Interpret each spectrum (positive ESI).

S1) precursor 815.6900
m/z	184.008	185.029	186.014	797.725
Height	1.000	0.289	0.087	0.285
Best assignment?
Tentatively the lipid SM 42:2;O2 (C47H93N2O6P, [M+H]+). The selected precursor is its M+2 isotope peak. Elutes at 23.4 min.

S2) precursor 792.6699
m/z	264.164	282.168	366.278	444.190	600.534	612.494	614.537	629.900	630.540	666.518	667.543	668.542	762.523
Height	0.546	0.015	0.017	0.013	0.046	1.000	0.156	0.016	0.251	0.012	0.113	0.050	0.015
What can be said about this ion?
Composition C48H90NO7+; not identified further. This scan alone may not settle the call. Elutes at 23.5 min.

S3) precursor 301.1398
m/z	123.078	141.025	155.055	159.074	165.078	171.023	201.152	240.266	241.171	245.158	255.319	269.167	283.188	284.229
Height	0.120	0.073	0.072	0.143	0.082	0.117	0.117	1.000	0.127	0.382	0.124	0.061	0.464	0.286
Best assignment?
Composition C16H22NaO4+; not identified further. Another ion of the same compound would help confirm this. Elutes at 23.7 min.

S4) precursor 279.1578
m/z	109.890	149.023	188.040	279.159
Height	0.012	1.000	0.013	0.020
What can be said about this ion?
C16H23O4+; most likely C16H22O4 as [M+H]+. No structure assigned. Elutes at 23.8 min.
Candidates for C16H22O4 [M+H]+, with the chance of each: Dibutyl phthalate, CCCCOC(=O)c1ccccc1C(=O)OCCCC 27%; Diisobutyl phthalate, CC(C)COC(=O)c1ccccc1C(=O)OCC(C)C 4%; Octyl hydrogen phthalate, CCCCCCCCOC(=O)c1ccccc1C(=O)O 4%; something else 65%
Annotated peaks: 149.023 = C8H5O3+ (C8H18O lost); 279.159 = C16H23O4+ (precursor)

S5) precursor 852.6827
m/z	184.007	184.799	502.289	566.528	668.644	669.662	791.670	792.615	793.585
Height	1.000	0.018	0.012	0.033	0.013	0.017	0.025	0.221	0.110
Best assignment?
Composition C50H95NO7P+; not identified further. This scan alone may not settle the call. Elutes at 23.9 min.

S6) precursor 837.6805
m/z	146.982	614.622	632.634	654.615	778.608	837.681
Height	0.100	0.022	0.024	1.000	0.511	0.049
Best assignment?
Likely the lipid SM 42:1;O2 (C47H95N2O6P, [M+Na]+). Elutes at 24.1 min.
Annotated peaks: 146.982 = C2H5NaO4P+; 654.615 = C42H81NNaO2+ (C5H14NO4P lost); 778.608 = C44H86NNaO6P+ (C3H9N lost); 837.681 = C47H95N2NaO6P+ (precursor)

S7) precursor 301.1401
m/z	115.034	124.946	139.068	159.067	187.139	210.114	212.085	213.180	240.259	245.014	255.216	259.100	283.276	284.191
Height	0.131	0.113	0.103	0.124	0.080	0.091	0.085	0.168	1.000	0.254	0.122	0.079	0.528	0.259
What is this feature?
Composition C16H22NaO4+; not identified further. Another ion of the same compound would help confirm this. Elutes at 24.1 min.

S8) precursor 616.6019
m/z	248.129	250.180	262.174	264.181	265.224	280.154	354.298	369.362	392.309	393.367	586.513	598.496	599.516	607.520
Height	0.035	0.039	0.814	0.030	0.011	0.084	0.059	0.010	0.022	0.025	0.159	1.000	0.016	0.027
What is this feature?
Composition C41H78NO2+; not identified further. This scan alone may not settle the call. Elutes at 24.2 min.

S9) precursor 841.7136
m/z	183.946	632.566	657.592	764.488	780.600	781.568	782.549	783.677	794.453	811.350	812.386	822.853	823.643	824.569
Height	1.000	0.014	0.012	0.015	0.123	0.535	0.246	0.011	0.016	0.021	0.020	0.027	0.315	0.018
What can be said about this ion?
Tentative composition C49H98N2O6P+. This scan alone may not settle the call. Some main peaks are unassigned, so the spectrum may be mixed. Elutes at 24.4 min.

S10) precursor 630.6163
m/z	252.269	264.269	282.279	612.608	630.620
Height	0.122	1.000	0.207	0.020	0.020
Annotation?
Tentatively the lipid Cer 42:2;O2 (C42H81NO3, [M+H-H2O]+). Elutes at 24.4 min.
Annotated peaks: 252.269 = C17H34N+; 264.269 = C18H34N+; 282.279 = C18H36NO+; 630.620 = C42H80NO2+ (precursor)

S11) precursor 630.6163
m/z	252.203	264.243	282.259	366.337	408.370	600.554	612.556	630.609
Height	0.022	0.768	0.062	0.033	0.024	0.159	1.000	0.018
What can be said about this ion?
Tentative composition C42H80NO2+. This scan alone may not settle the call. Some main peaks are unassigned, so the spectrum may be mixed. Elutes at 24.4 min.

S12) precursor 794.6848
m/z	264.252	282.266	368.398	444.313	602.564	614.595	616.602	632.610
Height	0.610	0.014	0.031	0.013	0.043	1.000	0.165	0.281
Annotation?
Composition C48H92NO7+; not identified further. This scan alone may not settle the call. Elutes at 24.4 min.

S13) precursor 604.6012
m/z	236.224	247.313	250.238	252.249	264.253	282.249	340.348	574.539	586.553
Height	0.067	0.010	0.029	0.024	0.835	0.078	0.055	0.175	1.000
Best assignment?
Composition C40H78NO2+; not identified further. This scan alone may not settle the call. Some main peaks are unassigned, so the spectrum may be mixed. Elutes at 24.4 min.

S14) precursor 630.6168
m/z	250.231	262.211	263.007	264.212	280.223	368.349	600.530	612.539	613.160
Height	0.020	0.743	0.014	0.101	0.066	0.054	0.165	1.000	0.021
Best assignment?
Tentative composition C42H80NO2+. This scan alone may not settle the call. Some main peaks are unassigned, so the spectrum may be mixed. Elutes at 24.6 min.

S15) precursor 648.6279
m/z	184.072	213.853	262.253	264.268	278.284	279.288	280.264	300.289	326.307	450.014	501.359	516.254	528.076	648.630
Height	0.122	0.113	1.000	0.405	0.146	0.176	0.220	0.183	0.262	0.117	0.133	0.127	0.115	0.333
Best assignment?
Likely the lipid Cer 42:2;O2 (C42H81NO3, [M+H]+). Elutes at 24.6 min.
Annotated peaks: 262.253 = C18H32N+; 264.268 = C18H34N+; 278.284 = C19H36N+; 280.264 = C18H34NO+; 300.289 = C18H38NO2+; 648.630 = C42H82NO3+ (precursor)

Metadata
Organism or sample type: Homo sapiens
Acquired on: LTQ Velos ETD
Sample: clinical group: undiagnosed disease network participant (proband or relative); material: blood plasma; method: LC-MS/MS lipidomics, positive mode
Title: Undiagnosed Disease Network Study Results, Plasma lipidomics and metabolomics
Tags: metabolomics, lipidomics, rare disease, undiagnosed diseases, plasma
